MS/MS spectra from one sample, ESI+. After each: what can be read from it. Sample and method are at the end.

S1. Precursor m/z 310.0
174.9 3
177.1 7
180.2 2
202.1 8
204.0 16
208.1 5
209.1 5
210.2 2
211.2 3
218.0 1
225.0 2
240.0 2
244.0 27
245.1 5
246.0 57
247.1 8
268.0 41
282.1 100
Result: Reads as inorganic or metal-containing ion. This scan alone may not settle the call. (p = 0.78). Retention 307 s. Collision energy 35.

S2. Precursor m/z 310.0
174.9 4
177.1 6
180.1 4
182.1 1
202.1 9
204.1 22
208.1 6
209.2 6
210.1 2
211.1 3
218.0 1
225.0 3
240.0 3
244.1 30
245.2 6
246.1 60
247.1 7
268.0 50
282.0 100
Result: Reads as inorganic or metal-containing ion. This scan alone may not settle the call. (p = 0.78). Retention 309 s. Collision energy 35.

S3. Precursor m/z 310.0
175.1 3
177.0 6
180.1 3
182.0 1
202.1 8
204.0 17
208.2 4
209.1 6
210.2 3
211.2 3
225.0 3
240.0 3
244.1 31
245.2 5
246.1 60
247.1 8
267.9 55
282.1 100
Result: Reads as inorganic or metal-containing ion. This scan alone may not settle the call. (p = 0.78). Retention 310 s. Collision energy 35.

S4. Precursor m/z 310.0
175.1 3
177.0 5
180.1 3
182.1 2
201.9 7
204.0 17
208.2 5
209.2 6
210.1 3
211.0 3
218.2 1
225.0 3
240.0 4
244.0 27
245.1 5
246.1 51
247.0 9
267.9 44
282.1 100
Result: Reads as inorganic or metal-containing ion. This scan alone may not settle the call. (p = 0.78). Retention 312 s. Collision energy 35.

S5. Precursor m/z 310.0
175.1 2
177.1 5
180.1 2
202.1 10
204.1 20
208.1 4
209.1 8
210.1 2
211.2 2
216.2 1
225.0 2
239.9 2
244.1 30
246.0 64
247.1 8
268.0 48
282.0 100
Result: Reads as inorganic or metal-containing ion. This scan alone may not settle the call. (p = 0.78). Retention 314 s. Collision energy 35.

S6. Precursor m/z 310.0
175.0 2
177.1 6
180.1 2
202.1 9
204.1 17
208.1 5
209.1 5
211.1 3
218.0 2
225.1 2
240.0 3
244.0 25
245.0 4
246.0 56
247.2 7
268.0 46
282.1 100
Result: Reads as inorganic or metal-containing ion. This scan alone may not settle the call. (p = 0.78). Retention 315 s. Collision energy 35.

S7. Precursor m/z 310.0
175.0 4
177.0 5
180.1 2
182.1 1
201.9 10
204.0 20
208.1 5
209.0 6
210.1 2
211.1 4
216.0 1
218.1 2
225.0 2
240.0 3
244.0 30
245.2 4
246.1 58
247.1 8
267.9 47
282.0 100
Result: Reads as inorganic or metal-containing ion. This scan alone may not settle the call. (p = 0.78). Retention 317 s. Collision energy 35.

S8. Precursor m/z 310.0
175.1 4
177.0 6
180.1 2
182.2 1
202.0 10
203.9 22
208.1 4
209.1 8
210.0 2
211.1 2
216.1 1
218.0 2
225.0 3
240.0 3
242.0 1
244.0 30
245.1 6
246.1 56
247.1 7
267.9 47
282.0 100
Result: Reads as inorganic or metal-containing ion. This scan alone may not settle the call. (p = 0.78). Retention 318 s. Collision energy 35.

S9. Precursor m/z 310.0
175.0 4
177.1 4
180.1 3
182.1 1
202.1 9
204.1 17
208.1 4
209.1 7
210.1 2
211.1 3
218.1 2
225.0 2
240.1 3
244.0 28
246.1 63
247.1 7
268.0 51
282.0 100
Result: Reads as inorganic or metal-containing ion. This scan alone may not settle the call. (p = 0.78). Retention 320 s. Collision energy 35.

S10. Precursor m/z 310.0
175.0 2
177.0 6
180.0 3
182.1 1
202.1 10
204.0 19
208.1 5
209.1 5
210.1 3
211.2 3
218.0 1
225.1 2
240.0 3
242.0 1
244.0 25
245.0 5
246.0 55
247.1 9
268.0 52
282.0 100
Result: Reads as inorganic or metal-containing ion. This scan alone may not settle the call. (p = 0.78). Retention 321 s. Collision energy 35.

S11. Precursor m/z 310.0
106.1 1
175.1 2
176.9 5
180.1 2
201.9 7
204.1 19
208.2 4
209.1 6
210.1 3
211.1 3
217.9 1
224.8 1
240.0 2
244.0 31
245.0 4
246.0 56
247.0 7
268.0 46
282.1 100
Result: Reads as inorganic or metal-containing ion. This scan alone may not settle the call. (p = 0.78). Retention 323 s. Collision energy 35.

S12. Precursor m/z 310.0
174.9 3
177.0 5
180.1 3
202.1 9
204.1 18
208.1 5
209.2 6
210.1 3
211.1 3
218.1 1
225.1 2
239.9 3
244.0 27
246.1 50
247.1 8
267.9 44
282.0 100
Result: Reads as inorganic or metal-containing ion. This scan alone may not settle the call. (p = 0.78). Retention 325 s. Collision energy 35.

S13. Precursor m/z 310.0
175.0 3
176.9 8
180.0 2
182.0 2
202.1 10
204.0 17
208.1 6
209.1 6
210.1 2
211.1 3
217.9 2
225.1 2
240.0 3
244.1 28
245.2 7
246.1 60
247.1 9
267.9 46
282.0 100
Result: Reads as inorganic or metal-containing ion. This scan alone may not settle the call. (p = 0.78). Retention 326 s. Collision energy 35.

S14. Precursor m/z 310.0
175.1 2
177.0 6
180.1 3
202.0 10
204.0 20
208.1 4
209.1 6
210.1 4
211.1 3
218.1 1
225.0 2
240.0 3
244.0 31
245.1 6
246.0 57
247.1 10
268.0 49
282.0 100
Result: Reads as inorganic or metal-containing ion. This scan alone may not settle the call. (p = 0.78). Retention 328 s. Collision energy 35.

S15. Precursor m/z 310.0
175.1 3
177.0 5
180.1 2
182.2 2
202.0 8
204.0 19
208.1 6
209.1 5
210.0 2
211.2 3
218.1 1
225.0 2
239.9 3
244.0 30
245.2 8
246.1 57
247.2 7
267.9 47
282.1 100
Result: Reads as inorganic or metal-containing ion. This scan alone may not settle the call. (p = 0.78). Retention 329 s. Collision energy 35.

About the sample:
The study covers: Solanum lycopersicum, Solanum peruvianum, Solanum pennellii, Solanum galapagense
Mass spectrometer: LTQ-FT (Thermo Fisher Scientific)
Sample: tissue: fruit; organism: Solanum lycopersicum; cultivar: Micro-Tom
Title: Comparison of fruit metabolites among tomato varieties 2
